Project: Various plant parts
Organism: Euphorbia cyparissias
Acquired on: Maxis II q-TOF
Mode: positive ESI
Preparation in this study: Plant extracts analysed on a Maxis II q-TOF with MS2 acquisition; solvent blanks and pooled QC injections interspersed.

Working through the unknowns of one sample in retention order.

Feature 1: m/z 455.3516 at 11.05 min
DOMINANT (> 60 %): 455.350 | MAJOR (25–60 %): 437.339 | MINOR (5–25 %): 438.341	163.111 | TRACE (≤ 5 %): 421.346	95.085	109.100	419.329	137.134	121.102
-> Ion C30H47O3+, likely [M+H]+ of C30H46O3; structure open. (p = 0.75).
Assigned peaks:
- 455.350 precursor
- 437.339 C30H45O2+
- 419.329 C30H43O+
- 163.111 C11H15O+
- 137.134 C10H17+
- 109.100 C8H13+
- 95.085 C7H11+

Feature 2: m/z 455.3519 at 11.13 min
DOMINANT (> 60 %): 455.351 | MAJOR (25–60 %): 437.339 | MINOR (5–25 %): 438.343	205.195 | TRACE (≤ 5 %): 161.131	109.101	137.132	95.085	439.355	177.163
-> Ion C30H47O3+, likely [M+H]+ of C30H46O3; structure open. (p = 0.71).
Assigned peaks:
- 455.351 precursor
- 437.339 C30H45O2+
- 205.195 C15H25+
- 177.163 C13H21+
- 161.131 C12H17+
- 137.132 C10H17+
- 109.101 C8H13+
- 95.085 C7H11+

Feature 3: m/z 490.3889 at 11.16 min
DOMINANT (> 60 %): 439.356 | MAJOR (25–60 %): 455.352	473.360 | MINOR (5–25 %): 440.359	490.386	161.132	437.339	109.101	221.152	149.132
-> Composition C30H52NO4+; not identified further. Likely class: Prenol lipids. (p = 1.00).
Assigned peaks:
- 490.386 precursor
- 473.360 C30H49O4+
- 455.352 C30H47O3+
- 437.339 C30H45O2+
- 221.152 C14H21O2+
- 161.132 C12H17+
- 149.132 C11H17+
- 109.101 C8H13+

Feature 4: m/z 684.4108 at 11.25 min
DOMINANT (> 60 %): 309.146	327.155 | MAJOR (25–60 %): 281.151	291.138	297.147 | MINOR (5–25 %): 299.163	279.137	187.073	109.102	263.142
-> By mass alone: 109.102 C8H13+. Candidate ion formulas, none certain: C39H58NO9+, score 0.12. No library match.

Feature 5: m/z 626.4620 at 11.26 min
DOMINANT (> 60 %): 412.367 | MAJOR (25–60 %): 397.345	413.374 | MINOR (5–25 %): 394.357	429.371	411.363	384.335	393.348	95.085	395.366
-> Ion C35H64NO8+, likely [M+NH4]+ of C35H60O8; structure open. (p = 0.79).
Assigned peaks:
- 429.371 C29H49O2+
- 413.374 C29H49O+
- 95.085 C7H11+

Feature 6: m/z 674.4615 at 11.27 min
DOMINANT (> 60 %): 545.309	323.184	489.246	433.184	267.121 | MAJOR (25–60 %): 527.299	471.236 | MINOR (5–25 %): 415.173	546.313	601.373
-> [M+NH4]+ of C39H60O8; a weak lead is CC(C)(C)c1cc(CCC(=O)OCC(CO)(CO)COC(=O)CCc2cc(C(C)(C)C)c(O)c(C(C)(C)C)c2)cc(C(C)(C)C)c1O or something close to it. Likely class: Benzene and substituted derivatives. (p = 0.52).
Assigned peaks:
- 601.373 C35H53O8+
- 545.309 C31H45O8+
- 489.246 C27H37O8+
- 433.184 C23H29O8+
- 323.184 C18H27O5+
- 267.121 C14H19O5+
Possible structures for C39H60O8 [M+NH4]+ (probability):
- 0.43 CC(C)(C)c1cc(CCC(=O)OCC(CO)(CO)COC(=O)CCc2cc(C(C)(C)C)c(O)c(C(C)(C)C)c2)cc(C(C)(C)C)c1O
- 0.57 none of these

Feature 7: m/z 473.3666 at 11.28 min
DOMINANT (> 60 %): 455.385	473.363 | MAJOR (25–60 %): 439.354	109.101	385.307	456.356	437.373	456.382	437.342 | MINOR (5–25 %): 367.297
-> Best ion formula, uncertain: C30H49O4+. (p = 0.66).
Assigned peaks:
- 473.363 precursor
- 437.342 C30H45O2+
- 385.307 C26H41O2+
- 367.297 C26H39O+
- 109.101 C8H13+

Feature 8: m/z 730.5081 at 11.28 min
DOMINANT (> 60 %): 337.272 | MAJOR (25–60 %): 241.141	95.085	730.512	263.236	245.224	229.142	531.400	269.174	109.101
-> Best ion formula, uncertain: C39H72NO11+. Another ion of the same compound would help confirm this. (p = 0.68).
Assigned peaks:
- 730.512 precursor
- 337.272 C21H37O3+
- 269.174 C15H25O4+
- 263.236 C18H31O+
- 245.224 C18H29+
- 241.141 C13H21O4+
- 229.142 C12H21O4+
- 109.101 C8H13+
- 95.085 C7H11+

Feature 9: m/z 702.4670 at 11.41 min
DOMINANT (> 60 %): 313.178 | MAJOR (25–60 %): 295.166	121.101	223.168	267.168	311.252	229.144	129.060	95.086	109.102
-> By mass alone: 109.102 C8H13+. Formula: undetermined. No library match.

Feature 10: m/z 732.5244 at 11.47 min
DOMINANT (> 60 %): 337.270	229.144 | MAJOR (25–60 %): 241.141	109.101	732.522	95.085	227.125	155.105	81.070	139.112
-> Candidate ion formulas, none certain: C39H74NO11+, score 0.19. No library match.

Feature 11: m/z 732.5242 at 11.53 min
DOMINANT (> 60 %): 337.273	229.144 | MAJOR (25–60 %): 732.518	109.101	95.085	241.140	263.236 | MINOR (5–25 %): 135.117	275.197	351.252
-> Best ion formula, uncertain: C39H74NO11+. (p = 0.53).
Assigned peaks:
- 732.518 precursor
- 351.252 C21H35O4+
- 337.273 C21H37O3+
- 275.197 C18H27O2+
- 263.236 C18H31O+
- 241.140 C13H21O4+
- 229.144 C12H21O4+
- 135.117 C10H15+
- 109.101 C8H13+
- 95.085 C7H11+

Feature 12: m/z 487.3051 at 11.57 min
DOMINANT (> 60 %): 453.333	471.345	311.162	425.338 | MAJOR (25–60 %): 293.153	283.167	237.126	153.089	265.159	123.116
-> Best ion formula, uncertain: C29H43O6+. Much of the strong signal is not assigned to this ion.

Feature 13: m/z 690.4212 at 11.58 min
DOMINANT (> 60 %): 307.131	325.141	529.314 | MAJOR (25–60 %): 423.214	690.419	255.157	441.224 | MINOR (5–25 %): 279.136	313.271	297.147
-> Ion C38H60NO10+, likely [M+NH4]+ of C38H56O10; structure open. (p = 0.81).
Assigned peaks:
- 690.419 precursor
- 529.314 C31H45O7+
- 441.224 C26H33O6+
- 325.141 C20H21O4+
- 313.271 C19H37O3+
- 307.131 C20H19O3+
- 297.147 C19H21O3+
- 279.136 C19H19O2+
- 255.157 C14H23O4+

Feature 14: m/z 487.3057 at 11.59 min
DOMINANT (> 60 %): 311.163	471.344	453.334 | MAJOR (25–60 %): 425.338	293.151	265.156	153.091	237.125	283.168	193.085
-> Best ion formula, uncertain: C29H43O6+. (p = 0.63).
Assigned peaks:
- 311.163 C20H23O3+
- 283.168 C19H23O2+
- 265.156 C19H21O+
- 237.125 C17H17O+
- 193.085 C11H13O3+
- 153.091 C9H13O2+

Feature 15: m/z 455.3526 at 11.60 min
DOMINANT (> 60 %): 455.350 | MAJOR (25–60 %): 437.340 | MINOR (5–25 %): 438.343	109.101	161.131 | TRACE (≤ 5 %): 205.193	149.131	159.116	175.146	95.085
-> Ion C30H47O3+, likely [M+H]+ of C30H46O3; structure open. (p = 0.79).
Assigned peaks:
- 455.350 precursor
- 437.340 C30H45O2+
- 205.193 C15H25+
- 175.146 C13H19+
- 161.131 C12H17+
- 159.116 C12H15+
- 149.131 C11H17+
- 109.101 C8H13+
- 95.085 C7H11+

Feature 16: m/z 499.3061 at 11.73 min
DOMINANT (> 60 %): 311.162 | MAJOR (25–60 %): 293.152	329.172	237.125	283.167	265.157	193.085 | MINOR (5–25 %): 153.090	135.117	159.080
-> Best ion formula, uncertain: C30H43O6+. (p = 0.84).
Assigned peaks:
- 329.172 C20H25O4+
- 311.162 C20H23O3+
- 293.152 C20H21O2+
- 283.167 C19H23O2+
- 265.157 C19H21O+
- 237.125 C17H17O+
- 193.085 C11H13O3+
- 159.080 C11H11O+
- 153.090 C9H13O2+
- 135.117 C10H15+

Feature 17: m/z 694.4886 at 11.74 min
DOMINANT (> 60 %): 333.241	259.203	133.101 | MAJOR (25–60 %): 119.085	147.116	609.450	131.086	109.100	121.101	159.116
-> Candidate ion formulas, none certain: C39H68NO9+, score 0.15. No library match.

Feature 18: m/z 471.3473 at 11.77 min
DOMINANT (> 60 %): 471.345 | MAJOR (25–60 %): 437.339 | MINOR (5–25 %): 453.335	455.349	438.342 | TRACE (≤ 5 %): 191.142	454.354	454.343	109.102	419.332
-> Ion C30H47O4+, likely [M+H]+ of C30H46O4; structure open.

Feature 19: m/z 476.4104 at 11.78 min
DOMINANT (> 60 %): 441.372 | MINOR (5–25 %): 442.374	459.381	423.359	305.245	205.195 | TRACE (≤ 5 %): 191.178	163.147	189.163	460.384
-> Composition C30H54NO3+; not identified further. This scan alone may not settle the call. (p = 0.98).
Assigned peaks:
- 459.381 C30H51O3+
- 441.372 C30H49O2+
- 423.359 C30H47O+
- 305.245 C20H33O2+
- 205.195 C15H25+
- 191.178 C14H23+

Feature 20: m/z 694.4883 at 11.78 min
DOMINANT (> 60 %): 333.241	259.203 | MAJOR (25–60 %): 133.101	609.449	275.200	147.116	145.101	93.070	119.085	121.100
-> Candidate ion formulas, none certain: C39H68NO9+, score 0.15. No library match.

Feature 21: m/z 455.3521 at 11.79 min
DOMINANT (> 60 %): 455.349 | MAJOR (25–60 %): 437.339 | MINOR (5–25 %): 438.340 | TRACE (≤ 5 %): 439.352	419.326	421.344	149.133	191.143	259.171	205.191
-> Ion C30H47O3+, likely [M+H]+ of C30H46O3; structure open. (p = 0.78).
Assigned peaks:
- 455.349 precursor
- 437.339 C30H45O2+
- 419.326 C30H43O+
- 259.171 C17H23O2+
- 191.143 C13H19O+
- 149.133 C11H17+

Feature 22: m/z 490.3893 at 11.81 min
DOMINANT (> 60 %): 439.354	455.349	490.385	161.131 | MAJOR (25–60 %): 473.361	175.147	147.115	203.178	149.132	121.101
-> Composition C30H52NO4+; not identified further. (p = 0.99).
Assigned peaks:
- 490.385 precursor
- 473.361 C30H49O4+
- 455.349 C30H47O3+
- 203.178 C15H23+
- 175.147 C13H19+
- 161.131 C12H17+
- 149.132 C11H17+
- 147.115 C11H15+

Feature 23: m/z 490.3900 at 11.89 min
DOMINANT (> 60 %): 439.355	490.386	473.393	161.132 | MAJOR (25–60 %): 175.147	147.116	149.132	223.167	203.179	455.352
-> Ion C30H52NO4+, likely [M+NH4]+ of C30H48O4; structure open. (p = 0.99).
Assigned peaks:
- 490.386 precursor
- 455.352 C30H47O3+
- 223.167 C14H23O2+
- 203.179 C15H23+
- 175.147 C13H19+
- 161.132 C12H17+
- 149.132 C11H17+
- 147.116 C11H15+

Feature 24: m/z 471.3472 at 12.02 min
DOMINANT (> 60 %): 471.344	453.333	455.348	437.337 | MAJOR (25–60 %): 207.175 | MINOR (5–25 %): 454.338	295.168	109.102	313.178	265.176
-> Ion C30H47O4+, likely [M+H]+ of C30H46O4; structure open. (p = 0.74).
Assigned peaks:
- 471.344 precursor
- 453.333 C30H45O3+
- 313.178 C20H25O3+
- 207.175 C14H23O+
- 109.102 C8H13+

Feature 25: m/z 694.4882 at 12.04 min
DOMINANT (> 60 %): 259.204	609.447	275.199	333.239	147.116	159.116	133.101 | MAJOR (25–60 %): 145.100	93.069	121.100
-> Candidate ion formulas, none certain: C39H68NO9+, score 0.27. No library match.

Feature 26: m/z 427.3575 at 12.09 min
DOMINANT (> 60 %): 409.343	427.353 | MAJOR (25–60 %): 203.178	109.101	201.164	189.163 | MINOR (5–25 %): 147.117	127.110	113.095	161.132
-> Ion C29H47O2+, likely [M+H]+ of C29H46O2; structure open. (p = 0.81).
Assigned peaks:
- 427.353 precursor
- 409.343 C29H45O+
- 203.178 C15H23+
- 201.164 C15H21+
- 189.163 C14H21+
- 161.132 C12H17+
- 147.117 C11H15+
- 127.110 C8H15O+
- 113.095 C7H13O+
- 109.101 C8H13+

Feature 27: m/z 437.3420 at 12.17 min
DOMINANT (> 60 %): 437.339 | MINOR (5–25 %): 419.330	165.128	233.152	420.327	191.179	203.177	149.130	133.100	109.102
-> Best ion formula, uncertain: C30H45O2+. (p = 0.90).
Assigned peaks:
- 437.339 precursor
- 419.330 C30H43O+
- 233.152 C15H21O2+
- 203.177 C15H23+
- 191.179 C14H23+
- 165.128 C11H17O+
- 109.102 C8H13+

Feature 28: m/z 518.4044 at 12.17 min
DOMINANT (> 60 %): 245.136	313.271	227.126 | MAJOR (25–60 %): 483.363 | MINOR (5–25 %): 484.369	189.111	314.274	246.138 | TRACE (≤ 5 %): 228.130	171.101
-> Best ion formula, uncertain: C28H56NO7+.
Assigned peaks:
- 483.363 C28H51O6+
- 313.271 C19H37O3+
- 245.136 C12H21O5+
- 227.126 C12H19O4+
- 189.111 C9H17O4+
- 171.101 C9H15O3+

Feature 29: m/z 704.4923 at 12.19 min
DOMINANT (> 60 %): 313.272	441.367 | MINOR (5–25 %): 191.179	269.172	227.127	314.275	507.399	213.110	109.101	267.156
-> Ion C37H70NO11+, likely [M+NH4]+ of C37H66O11; structure open. This scan alone may not settle the call. (p = 0.77).
Assigned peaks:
- 507.399 C31H55O5+
- 313.272 C19H37O3+
- 269.172 C15H25O4+
- 267.156 C15H23O4+
- 227.127 C12H19O4+
- 213.110 C11H17O4+
- 191.179 C14H23+
- 109.101 C8H13+

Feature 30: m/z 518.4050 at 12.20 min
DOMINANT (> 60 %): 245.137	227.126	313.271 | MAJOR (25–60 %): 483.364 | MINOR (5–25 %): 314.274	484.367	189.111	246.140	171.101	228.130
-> Best ion formula, uncertain: C28H56NO7+.
Assigned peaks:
- 483.364 C28H51O6+
- 313.271 C19H37O3+
- 245.137 C12H21O5+
- 227.126 C12H19O4+
- 189.111 C9H17O4+
- 171.101 C9H15O3+
